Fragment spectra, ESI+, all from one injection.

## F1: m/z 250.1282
>40%	142.0842 / 168.1009 [C9H14NO2+] / 186.1122 [C9H16NO3+] / 214.1070 / 232.1173 [C10H18NO5+]
10-40%	72.0799 [C4H10N+] / 84.0464 / 84.0794 [C5H10N+] / 87.0298 / 95.0546 / 96.0786 / 97.0277 [C5H5O2+] / 98.0591 [C5H8NO+] / 100.0740 / 101.0589 [C5H9O2+] / 110.0691 / 112.0750 [C6H10NO+] / 114.0544 [C5H8NO2+] / 124.0749 [C7H10NO+] / 126.0546 [C6H8NO2+] / 128.0719 / 131.0554 / 132.0623 / 133.0759 / 136.0687 / 137.0447 / 143.0183 / 150.0916 / 154.0893 / 161.0282 / 172.0965 [C8H14NO3+] / 178.0859 [C10H12NO2+] / 187.1134 / 196.0964 [C10H14NO3+] / 204.1242
<10%	215.1106
-> C10H20NO6+; most likely C10H19NO6 as [M+H]+. No structure assigned. Class: Carboxylic acids and derivatives. This scan alone may not settle the call. Elutes at 0.3 min.
Candidates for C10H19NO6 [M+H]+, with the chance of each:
  CC(C)C(NCC(=O)C(O)C(O)CO)C(=O)O 9%
  CC(C)C(NCC1(O)OCC(O)C1O)C(=O)O (in silico) 6%
  not listed 85%

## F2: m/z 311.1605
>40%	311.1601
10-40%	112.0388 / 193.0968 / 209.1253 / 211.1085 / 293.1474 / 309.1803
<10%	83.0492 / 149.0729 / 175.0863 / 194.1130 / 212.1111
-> Mass differences fit H2O to 293.1474. Small ions: 112.0388 C5H6NO2+. Elutes at 2.6 min.

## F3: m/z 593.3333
>40%	343.1652 [C22H21N3O+•] / 344.1727 [C22H22N3O+]
10-40%	345.1759 / 468.2489 [C31H34NO3+] / 469.2556 [C28H37O6+] / 593.3326 [C33H45N4O6+ precursor]
<10%	271.1434 / 285.1588 / 346.1804 / 467.2400 / 470.2598 / 591.3173
-> C33H45N4O6+; most likely C33H44N4O6 as [M+H]+. No structure assigned. Class: Tetrapyrroles and derivatives. Elutes at 4.1 min.
Candidates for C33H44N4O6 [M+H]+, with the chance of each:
  CCC1=C(C)C(Cc2[nH]c(C=C3N=C(CC4NC(=O)C(C)C4CC)C(C)=C3CCC(=O)O)c(CCC(=O)O)c2C)NC1=O (in silico) 16%
  not listed 84%

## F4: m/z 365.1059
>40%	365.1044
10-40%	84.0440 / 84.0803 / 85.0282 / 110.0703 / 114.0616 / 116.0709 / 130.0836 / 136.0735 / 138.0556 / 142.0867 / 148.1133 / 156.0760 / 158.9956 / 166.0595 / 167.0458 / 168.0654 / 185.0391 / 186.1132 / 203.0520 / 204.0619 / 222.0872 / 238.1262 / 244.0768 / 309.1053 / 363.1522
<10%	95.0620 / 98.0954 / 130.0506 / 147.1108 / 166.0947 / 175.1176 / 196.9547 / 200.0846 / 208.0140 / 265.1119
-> Mass differences fit C6H10O5 to 203.0520. Small ions: 166.0595 C7H8N3O2+, 156.0760 C6H10N3O2+, 110.0703 C5H8N3+, 98.0954 C6H12N+, 85.0282 C4H5O2+, 84.0803 C5H10N+, 84.0440 C4H6NO+. Often a marker: 110.0703 (histidine immonium), 84.0803 (lysine or pipecolate immonium), 84.0440 (glutamate or glutamine fragment); isomers are possible. Elutes at 0.2 min.

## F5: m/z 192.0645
>40%	128.0483 [C9H6N+] / 146.0589 [C9H8NO+]
10-40%	118.0631 / 132.0433 [C8H6NO+ (piece *C1C(O)=Nc2ccccc21)] / 147.0632
<10%	107.0493 / 129.0505 / 135.0437 [C8H7O2+]
-> [M+H]+ of C10H9NO3, probably (2-oxo-2,3-dihydro-1H-indol-3-yl)acetic acid, O=C(O)CC1C(O)=Nc2ccccc21. Class: Indoles and derivatives. Elutes at 2.7 min.
Candidates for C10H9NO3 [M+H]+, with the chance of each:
  (2-oxo-2,3-dihydro-1H-indol-3-yl)acetic acid, O=C(O)CC1C(O)=Nc2ccccc21 88%
  not listed 12%

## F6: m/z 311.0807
>40%	108.0431 [C6H6NO+] / 156.0759 [C6H10N3O2+ (piece *Nc1cc(OC)nc(OC)n1)]
10-40%	92.0486 [C6H6N+ (piece *c1ccc(N)cc1)] / 154.0606 [C6H8N3O2+ (piece *Nc1cc(OC)nc(OC)n1)] / 156.0103 [C6H6NO2S+ (piece *S(=O)(=O)c1ccc(N)cc1)] / 245.1026 [C12H13N4O2+] / 311.0800 [C12H15N4O4S+ precursor]
<10%	65.0381 / 93.0536 / 99.0535 / 109.0458 / 110.0582 / 124.0505 / 126.0645 / 127.0494 / 139.0359 / 140.0436 / 141.0535 [C7H9O3+] / 155.0674 / 157.0146 / 157.0479 / 157.0788 / 158.0066 / 173.0580 / 218.0221 [C6H8N3O4S+ (piece *S(=O)(=O)Nc1cc(OC)nc(OC)n1)] / 230.0787 / 246.1062
-> [M+H]+ of C12H14N4O4S, probably Sulfadimethoxine, COc1cc(NS(=O)(=O)c2ccc(N)cc2)nc(OC)n1. Class: Benzene and substituted derivatives. Elutes at 3.9 min.
Candidates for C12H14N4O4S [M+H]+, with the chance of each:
  Sulfadimethoxine, COc1cc(NS(=O)(=O)c2ccc(N)cc2)nc(OC)n1 79%
  sulphamoprine, COc1cc(OC)nc(NS(=O)(=O)c2ccc(N)cc2)n1 9%
  Sulfadoxine, COc1ncnc(NS(=O)(=O)c2ccc(N)cc2)c1OC 5%
  not listed 7%

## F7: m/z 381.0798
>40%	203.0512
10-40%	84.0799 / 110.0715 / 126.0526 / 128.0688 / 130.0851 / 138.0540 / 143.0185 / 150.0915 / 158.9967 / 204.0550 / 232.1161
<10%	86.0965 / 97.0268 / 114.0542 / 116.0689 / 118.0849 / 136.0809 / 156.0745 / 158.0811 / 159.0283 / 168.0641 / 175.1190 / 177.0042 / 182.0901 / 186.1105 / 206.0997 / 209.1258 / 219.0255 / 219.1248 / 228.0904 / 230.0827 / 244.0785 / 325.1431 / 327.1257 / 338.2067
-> Small ions: 168.0641 C8H10NO3+, 138.0540 C7H8NO2+, 130.0851 C6H12NO2+, 114.0542 C5H8NO2+, 84.0799 C5H10N+. Often a marker: 84.0799 (lysine or pipecolate immonium); isomers are possible. Elutes at 0.2 min.

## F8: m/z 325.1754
>40%	325.1750 [C16H25N2O5+ precursor]
10-40%	207.1119 [C11H15N2O2+] / 225.1225 [C11H17N2O3+]
<10%	82.0653 / 83.0482 [C5H7O+] / 101.0590 [C5H9O2+] / 124.0611 / 125.0703 [C6H9N2O+] / 126.0541 [C6H8NO2+] / 127.0565 / 138.0772 / 151.0886 / 163.0861 [C9H11N2O+] / 165.1024 / 179.1178 / 189.1017 [C11H13N2O+] / 208.1154 / 224.1145 / 226.1261 / 227.1302 / 307.1639 [C16H23N2O4+] / 308.1663
-> Ion formula probably C16H25N2O5+. The call may need more than this one scan. Elutes at 2.8 min.

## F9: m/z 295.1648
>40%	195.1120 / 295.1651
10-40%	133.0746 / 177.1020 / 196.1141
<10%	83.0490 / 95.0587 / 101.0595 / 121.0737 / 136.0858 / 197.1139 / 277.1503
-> Formula candidates: C15H23N2O4+ (53% of fragment height). If right, neutral C15H22N2O4, [M+H]+. If C15H23N2O4+: peaks explained: 195.1120 C10H15N2O2+, 177.1020 C10H13N2O+, 133.0746 C8H9N2+, 101.0595 C5H9O2+. Elutes at 2.4 min.

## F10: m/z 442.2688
>40%	206.1166 [C12H16NO2+]
10-40%	72.0802 [C4H10N+] / 107.0491 [C7H7O+] / 205.1339 / 207.1190 / 442.2696 [C25H36N3O4+ precursor]
<10%	116.0694 [C5H10NO2+] / 120.0799 [C8H10N+] / 149.0595 [C9H9O2+] / 156.0770 / 220.1349 / 223.1445 / 246.1138 / 276.2008 / 277.1914 / 294.2151 [C16H28N3O2+]
-> C25H36N3O4+; most likely C25H35N3O4 as [M+H]+. No structure assigned. Elutes at 3.1 min.
Candidates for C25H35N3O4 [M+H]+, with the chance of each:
  NCCCCN(CCCNC(=O)CCc1ccc(O)cc1)C(=O)CCc1ccc(O)cc1 (in silico) 11%
  O=C(CCc1ccc(O)cc1)NCCCCNCCCNC(=O)CCc1ccc(O)cc1 (in silico) 5%
  not listed 84%

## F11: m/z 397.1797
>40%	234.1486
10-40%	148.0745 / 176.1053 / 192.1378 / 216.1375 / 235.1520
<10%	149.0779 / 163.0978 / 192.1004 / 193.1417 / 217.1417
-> Ion formula probably C19H29N2O5S+. Elutes at 3.7 min.

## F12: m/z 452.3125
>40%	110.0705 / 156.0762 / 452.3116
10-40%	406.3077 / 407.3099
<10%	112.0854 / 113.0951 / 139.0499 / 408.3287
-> Small ions: 156.0762 C6H10N3O2+, 113.0951 C7H13O+, 110.0705 C5H8N3+. Often a marker: 110.0705 (histidine immonium); isomers are possible. Elutes at 4.3 min.

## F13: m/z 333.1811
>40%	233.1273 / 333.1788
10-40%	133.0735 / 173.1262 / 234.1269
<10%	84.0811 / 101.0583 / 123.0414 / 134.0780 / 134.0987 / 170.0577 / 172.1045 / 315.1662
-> Formula candidates: C18H25N2O4+ (32% of fragment height). Elutes at 2.9 min.

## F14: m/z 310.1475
>40%	146.0262 [C5H8NO2S+] / 310.1465 [C16H24NO3S+ precursor]
10-40%	100.0205 [C4H6NS+]
<10%	147.0281 / 264.1375
-> Ion formula probably C16H24NO3S+. Elutes at 2.4 min.
Candidates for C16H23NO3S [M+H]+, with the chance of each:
  CCC(C)(C)c1ccc(OCC2NC(C(=O)O)CS2)cc1 16%
  Cc1ccc(C(C)(C)C)c(OCC2NC(C(=O)O)CS2)c1 6%
  not listed 78%

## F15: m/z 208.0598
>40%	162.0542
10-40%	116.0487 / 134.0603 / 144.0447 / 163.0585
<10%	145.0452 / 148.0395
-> Mass differences fit CH2O2 to 162.0542. Formula candidates: C10H10NO4+ (47% of fragment height). If right, neutral C10H9NO4, [M+H]+. If C10H10NO4+: fragments: 162.0542 C9H8NO2+, 116.0487 C8H6N+. Elutes at 1.8 min.

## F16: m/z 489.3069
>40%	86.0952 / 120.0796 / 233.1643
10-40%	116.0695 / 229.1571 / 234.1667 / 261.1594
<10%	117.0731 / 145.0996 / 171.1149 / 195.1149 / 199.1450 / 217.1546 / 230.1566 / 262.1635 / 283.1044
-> C26H41N4O5+; most likely C26H40N4O5 as [M+H]+. No structure assigned. Elutes at 4.2 min.

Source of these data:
Species: Mus musculus
Acquired on: maXis
Extract: 50% methanol
Material: fecal pellet
Genotype: ChAT-Cre
Treatment: control (no stimulation)
Latitude and longitude as deposited: 34.15 N, 118.14 W
Time: post-injection day 5
Method: C18 UHPLC maXis positive
Study: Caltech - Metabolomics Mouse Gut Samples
